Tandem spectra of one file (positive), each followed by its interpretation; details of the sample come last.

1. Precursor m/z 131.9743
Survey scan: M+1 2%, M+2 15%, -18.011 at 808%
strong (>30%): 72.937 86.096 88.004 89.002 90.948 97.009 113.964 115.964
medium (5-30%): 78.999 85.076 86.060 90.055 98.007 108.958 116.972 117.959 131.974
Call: Neutral losses: H2O to 113.964. Observed at 2323 s. Collision energy 25.

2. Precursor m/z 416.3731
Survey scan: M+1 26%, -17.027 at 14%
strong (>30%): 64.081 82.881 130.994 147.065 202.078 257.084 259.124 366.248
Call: Tentative composition C24H50NO4+. Some main peaks are unassigned, so the spectrum may be mixed. Observed at 2333 s. Collision energy 25.

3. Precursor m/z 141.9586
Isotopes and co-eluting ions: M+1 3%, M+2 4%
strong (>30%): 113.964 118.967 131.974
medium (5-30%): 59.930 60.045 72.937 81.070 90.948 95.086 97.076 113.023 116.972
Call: Reads as inorganic or metal-containing ion. Observed at 2331 s. Collision energy 25.

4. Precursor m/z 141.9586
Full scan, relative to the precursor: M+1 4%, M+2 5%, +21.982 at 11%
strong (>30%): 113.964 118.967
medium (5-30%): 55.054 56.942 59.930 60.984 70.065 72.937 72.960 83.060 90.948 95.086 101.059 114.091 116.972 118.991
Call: Reads as inorganic or metal-containing ion. Observed at 2341 s. Collision energy 25.

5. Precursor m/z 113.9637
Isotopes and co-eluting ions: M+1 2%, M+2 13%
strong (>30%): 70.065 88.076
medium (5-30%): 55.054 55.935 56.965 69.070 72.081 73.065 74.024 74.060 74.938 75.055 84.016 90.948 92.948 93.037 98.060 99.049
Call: Not annotated. Observed at 2324 s. Collision energy 25.

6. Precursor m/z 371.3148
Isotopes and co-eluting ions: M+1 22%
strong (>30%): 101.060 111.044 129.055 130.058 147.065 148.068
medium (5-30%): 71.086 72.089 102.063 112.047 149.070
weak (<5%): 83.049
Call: [M+H]+ of C22H42O4; probably Di(2-ethylhexyl) adipate, CCCCC(CC)COC(=O)CCCCC(=O)OCC(CC)CCCC or a near isomer. Likely class: Fatty Acyls. Observed at 2341 s. Collision energy 25.
Peak formulas, by exact mass: 147.065 C6H11O4+; 129.055 C6H9O3+; 111.044 C6H7O2+; 101.060 C5H9O2+; 83.049 C5H7O+; 71.086 C5H11+
Chance of each structure for C22H42O4 [M+H]+: 44% Di(2-ethylhexyl) adipate, CCCCC(CC)COC(=O)CCCCC(=O)OCC(CC)CCCC; 56% other

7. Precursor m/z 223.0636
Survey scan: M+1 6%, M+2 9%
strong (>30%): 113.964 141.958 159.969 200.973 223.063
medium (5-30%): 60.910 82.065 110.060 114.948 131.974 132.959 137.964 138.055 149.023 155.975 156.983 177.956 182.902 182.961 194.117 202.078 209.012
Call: Fragments with one fitting formula: 110.060 C6H8NO+, 82.065 C5H8N+. Observed at 2331 s. Collision energy 25.

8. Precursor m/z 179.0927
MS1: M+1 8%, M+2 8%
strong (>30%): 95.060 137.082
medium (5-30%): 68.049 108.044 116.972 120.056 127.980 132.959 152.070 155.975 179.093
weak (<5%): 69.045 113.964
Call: C8H11N4O+; most likely C8H10N4O as [M+H]+. No structure assigned. Observed at 2340 s. Collision energy 25.
Peak formulas, by exact mass: 179.093 C8H11N4O+ (precursor); 137.082 C6H9N4+ (C2H2O lost); 120.056 C6H6N3+ (C2H5NO lost); 108.044 C6H6NO+ (C2H5N3 lost); 95.060 C5H7N2+ (C3H4N2O lost); 69.045 C3H5N2+ (C5H6N2O lost); 68.049 C4H6N+ (C4H5N3O lost)

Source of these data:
Sample origin: Homo sapiens
Instrument: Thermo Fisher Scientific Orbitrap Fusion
Extract: methanol
Clinical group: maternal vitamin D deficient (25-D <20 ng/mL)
Material: infant stool
This injection: vitamin d status: Low; sample source: Infant Stool MS Ionization; chromatography: Reversed phase; Phenomenex Luna C18 (100 mm x 1 mm, 3-micron, 100 angstrom Pore)
Dataset: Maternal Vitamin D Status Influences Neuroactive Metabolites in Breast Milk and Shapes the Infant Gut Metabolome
